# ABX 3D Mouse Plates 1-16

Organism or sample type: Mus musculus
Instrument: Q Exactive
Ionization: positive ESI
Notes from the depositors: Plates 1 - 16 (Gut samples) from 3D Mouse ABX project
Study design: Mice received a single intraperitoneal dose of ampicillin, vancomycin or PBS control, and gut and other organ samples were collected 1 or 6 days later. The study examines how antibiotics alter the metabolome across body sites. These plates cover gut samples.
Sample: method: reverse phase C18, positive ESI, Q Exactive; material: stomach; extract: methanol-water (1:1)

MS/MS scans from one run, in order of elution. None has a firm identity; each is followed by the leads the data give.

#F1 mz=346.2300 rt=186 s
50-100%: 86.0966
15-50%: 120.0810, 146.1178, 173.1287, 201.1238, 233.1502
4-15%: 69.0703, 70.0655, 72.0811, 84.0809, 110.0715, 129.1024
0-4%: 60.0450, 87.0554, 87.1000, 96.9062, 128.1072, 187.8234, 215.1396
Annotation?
Small ions: 146.1178 C7H16NO2+, 129.1024 C6H13N2O+, 120.0810 C8H10N+, 86.0966 C5H12N+, 84.0809 C5H10N+, 70.0655 C4H8N+. Possible markers: 120.0810 (phenylalanine immonium), 86.0966 (leucine or isoleucine immonium). Formula: undetermined. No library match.

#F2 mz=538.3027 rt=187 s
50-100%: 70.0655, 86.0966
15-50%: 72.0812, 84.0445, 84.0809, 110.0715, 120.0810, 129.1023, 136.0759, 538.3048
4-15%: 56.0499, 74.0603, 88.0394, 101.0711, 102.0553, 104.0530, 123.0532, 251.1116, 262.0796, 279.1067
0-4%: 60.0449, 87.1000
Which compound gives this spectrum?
Small ions: 136.0759 C8H10NO+, 129.1023 C6H13N2O+, 120.0810 C8H10N+, 110.0715 C5H8N3+, 102.0553 C4H8NO2+, 101.0711 C4H9N2O+, 86.0966 C5H12N+, 84.0809 C5H10N+, 84.0445 C4H6NO+, 72.0812 C4H10N+, 70.0655 C4H8N+. Possible markers: 136.0759 (tyrosine immonium), 120.0810 (phenylalanine immonium), 110.0715 (histidine immonium). Formula: undetermined. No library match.

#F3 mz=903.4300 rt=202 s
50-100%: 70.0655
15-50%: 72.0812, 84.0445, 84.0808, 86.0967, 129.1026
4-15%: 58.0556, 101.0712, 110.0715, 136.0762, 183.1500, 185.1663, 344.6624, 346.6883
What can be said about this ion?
Small ions: 136.0762 C8H10NO+, 129.1026 C6H13N2O+, 110.0715 C5H8N3+, 101.0712 C4H9N2O+, 86.0967 C5H12N+, 84.0808 C5H10N+, 84.0445 C4H6NO+, 72.0812 C4H10N+, 70.0655 C4H8N+. Possible markers: 86.0967 (leucine or isoleucine immonium), 84.0808 (lysine or pipecolate immonium), 84.0445 (glutamate or glutamine fragment). Formula: undetermined. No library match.

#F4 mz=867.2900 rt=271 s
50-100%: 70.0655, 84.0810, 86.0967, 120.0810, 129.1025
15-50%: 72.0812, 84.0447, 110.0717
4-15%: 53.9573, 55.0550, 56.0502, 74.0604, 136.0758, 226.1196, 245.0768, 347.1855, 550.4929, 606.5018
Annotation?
Small ions: 136.0758 C8H10NO+, 129.1025 C6H13N2O+, 120.0810 C8H10N+, 110.0717 C5H8N3+, 86.0967 C5H12N+, 84.0810 C5H10N+, 84.0447 C4H6NO+, 74.0604 C3H8NO+, 72.0812 C4H10N+, 70.0655 C4H8N+, 56.0502 C3H6N+. Possible markers: 120.0810 (phenylalanine immonium), 110.0717 (histidine immonium), 86.0967 (leucine or isoleucine immonium). Formula: undetermined. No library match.

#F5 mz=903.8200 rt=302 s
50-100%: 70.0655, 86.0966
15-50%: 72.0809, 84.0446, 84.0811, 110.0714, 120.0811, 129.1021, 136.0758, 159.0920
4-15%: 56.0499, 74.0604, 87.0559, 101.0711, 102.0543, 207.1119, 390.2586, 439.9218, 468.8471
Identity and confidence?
Small ions: 159.0920 C10H11N2+, 136.0758 C8H10NO+, 129.1021 C6H13N2O+, 120.0811 C8H10N+, 110.0714 C5H8N3+, 101.0711 C4H9N2O+, 87.0559 C3H7N2O+, 86.0966 C5H12N+, 84.0811 C5H10N+, 84.0446 C4H6NO+, 72.0809 C4H10N+, 70.0655 C4H8N+, 56.0499 C3H6N+. Possible markers: 159.0920 (tryptophan immonium), 136.0758 (tyrosine immonium), 120.0811 (phenylalanine immonium). Formula: undetermined. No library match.

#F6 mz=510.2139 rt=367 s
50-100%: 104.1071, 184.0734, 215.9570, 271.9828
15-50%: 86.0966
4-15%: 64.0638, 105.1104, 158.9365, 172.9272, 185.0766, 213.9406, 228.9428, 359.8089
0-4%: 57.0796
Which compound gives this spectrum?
Small ions: 104.1071 C5H14NO+, 86.0966 C5H12N+. Possible markers: 104.1071 (choline). Formula: undetermined. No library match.

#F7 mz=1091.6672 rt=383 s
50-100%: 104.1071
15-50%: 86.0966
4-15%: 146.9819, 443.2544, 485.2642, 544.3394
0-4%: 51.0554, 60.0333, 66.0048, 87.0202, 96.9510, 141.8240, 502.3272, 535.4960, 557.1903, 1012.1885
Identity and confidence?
Small ions: 104.1071 C5H14NO+, 86.0966 C5H12N+. Possible markers: 104.1071 (choline), 86.0966 (leucine or isoleucine immonium). Formula: undetermined. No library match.

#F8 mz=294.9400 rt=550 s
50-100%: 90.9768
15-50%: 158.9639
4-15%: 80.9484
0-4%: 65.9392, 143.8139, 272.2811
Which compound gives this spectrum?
Reads as inorganic or metal-containing ion. Estimated probability 0.80.
